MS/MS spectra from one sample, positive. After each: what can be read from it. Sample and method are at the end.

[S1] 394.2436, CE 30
80.070/61% 88.112/100%(C5H14N+) 113.060/90%(C6H9O2+) 203.239/67%
Assignment: Tentative composition C18H36NO8+. This ion alone may not settle the call. Observed at 29.6 min.

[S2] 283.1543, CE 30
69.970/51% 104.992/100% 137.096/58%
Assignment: Ion formula C15H23O5+; adduct and structure open. Possibly formed in the source. Much of the strong signal is not assigned to this ion. The spectrum may be mixed. Observed at 29.6 min.

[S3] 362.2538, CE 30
55.054/47%(C4H7+) 57.034/33%(C3H5O+) 81.956/34% 93.069/52%(C7H9+) 97.065/82%(C6H9O+) 99.044/100%(C5H7O2+) 104.992/50% 111.080/50%(C7H11O+) 123.081/67%(C8H11O+)
Assignment: Tentative composition C18H36NO6+. The spectrum may be mixed. Observed at 29.6 min.

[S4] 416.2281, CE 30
84.081/37%(C5H10N+) 88.112/100%(C5H14N+) 178.789/40% 187.980/48% 224.859/42%
Assignment: Tentative composition C20H34NO8+. This ion alone may not settle the call. The spectrum may be mixed. Observed at 29.6 min.

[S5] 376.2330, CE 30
59.060/49% 88.112/60%(C5H14N+) 95.086/48%(C7H11+) 97.065/100%(C6H9O+)
Assignment: Tentative composition C18H34NO7+. A better scan would help confirm this. Observed at 29.6 min.

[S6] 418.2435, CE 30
62.049/72% 78.998/75% 88.112/96%(C5H14N+) 97.065/100%(C6H9O+) 109.065/85%(C7H9O+) 123.081/96%(C8H11O+)
Assignment: Tentative composition C20H36NO8+. A better scan would help confirm this. The spectrum may be mixed. Observed at 29.6 min.

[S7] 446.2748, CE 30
59.060/30% 88.112/100%(C5H14N+) 102.128/30%(C6H16N+) 385.171/24%
Assignment: Tentative composition C22H40NO8+. A better scan would help confirm this. The spectrum may be mixed. Observed at 29.6 min.

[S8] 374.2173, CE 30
74.096/65%(C4H12N+) 78.987/37% 88.112/100%(C5H14N+) 109.065/41%(C7H9O+) 169.088/37%(C12H11N+•)
Assignment: Tentative composition C18H32NO7+. A better scan would help confirm this. The spectrum may be mixed. Observed at 29.6 min.

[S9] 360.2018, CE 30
60.081/35%(C3H10N+) 75.914/30% 88.112/100%(C5H14N+) 99.044/39%(C5H7O2+) 219.945/29%
Assignment: Tentative composition C17H30NO7+. A better scan would help confirm this. The spectrum may be mixed. Observed at 29.6 min.

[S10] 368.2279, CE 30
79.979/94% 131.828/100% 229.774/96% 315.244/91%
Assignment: Tentative composition C16H34NO8+. This ion alone may not settle the call. Much of the strong signal is not assigned to this ion. Observed at 29.6 min.

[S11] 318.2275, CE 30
65.053/22% 95.085/43%(C7H11+) 97.065/75%(C6H9O+) 99.044/100%(C5H7O2+) 101.060/34%(C5H9O2+) 113.059/26%(C6H9O2+) 115.075/39%(C6H11O2+) 123.080/40%(C8H11O+) 157.086/57%(C8H13O3+)
Assignment: Tentative composition C16H32NO5+. The spectrum may be mixed. Observed at 29.6 min.

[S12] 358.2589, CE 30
74.096/36%(C4H12N+) 88.112/100%(C5H14N+) 180.979/35% 240.265/43% 298.868/37%
Assignment: Ion formula C19H36NO5+; adduct and structure open. A better scan would help confirm this. The spectrum may be mixed. Observed at 29.6 min.

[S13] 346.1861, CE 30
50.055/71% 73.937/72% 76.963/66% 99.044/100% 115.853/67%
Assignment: Ion formula C16H28NO7+; adduct and structure open. A better scan would help confirm this. Much of the strong signal is not assigned to this ion. The spectrum may be mixed. Observed at 29.6 min.

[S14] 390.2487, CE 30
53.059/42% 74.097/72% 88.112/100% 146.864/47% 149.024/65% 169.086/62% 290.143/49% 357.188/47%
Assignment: Tentative composition C19H36NO7+. A better scan would help confirm this. Observed at 29.6 min.

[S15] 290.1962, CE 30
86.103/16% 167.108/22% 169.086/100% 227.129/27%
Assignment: Tentative composition C14H28NO5+. A better scan would help confirm this. Much of the strong signal is not assigned to this ion. The spectrum may be mixed. Observed at 29.6 min.

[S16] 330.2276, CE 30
88.112/100%(C5H14N+) 164.167/74% 169.086/94%(C9H13O3+) 266.057/81%
Assignment: Tentative composition C17H32NO5+. The spectrum may be mixed. Observed at 29.6 min.

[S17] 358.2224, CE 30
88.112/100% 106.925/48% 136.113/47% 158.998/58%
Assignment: Tentative composition C18H32NO6+. A better scan would help confirm this. The spectrum may be mixed. Observed at 29.6 min.

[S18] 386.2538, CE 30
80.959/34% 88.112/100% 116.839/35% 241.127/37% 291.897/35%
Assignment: Tentative composition C20H36NO6+. A better scan would help confirm this. Much of the strong signal is not assigned to this ion. The spectrum may be mixed. Observed at 29.6 min.

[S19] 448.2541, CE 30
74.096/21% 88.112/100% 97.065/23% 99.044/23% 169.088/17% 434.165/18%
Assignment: Fragments with one fitting formula: 99.044 C5H7O2+, 97.065 C6H9O+, 88.112 C5H14N+, 74.096 C4H12N+. The spectrum may be mixed. Observed at 29.6 min.

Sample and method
Source: Caenorhabditis elegans
Mass spectrometer: Thermo Orbitrap ID-X Tribrid
Study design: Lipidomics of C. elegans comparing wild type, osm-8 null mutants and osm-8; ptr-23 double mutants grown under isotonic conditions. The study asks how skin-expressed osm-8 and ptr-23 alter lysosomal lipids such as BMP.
Genotype: osm-8(dr170) mutant
Material: whole worms (day 1 adults)
Method: positive mode lipidomics, C18
Medium: NGM plates with OP50, 51 mM NaCl
Time: day 1 adult
Data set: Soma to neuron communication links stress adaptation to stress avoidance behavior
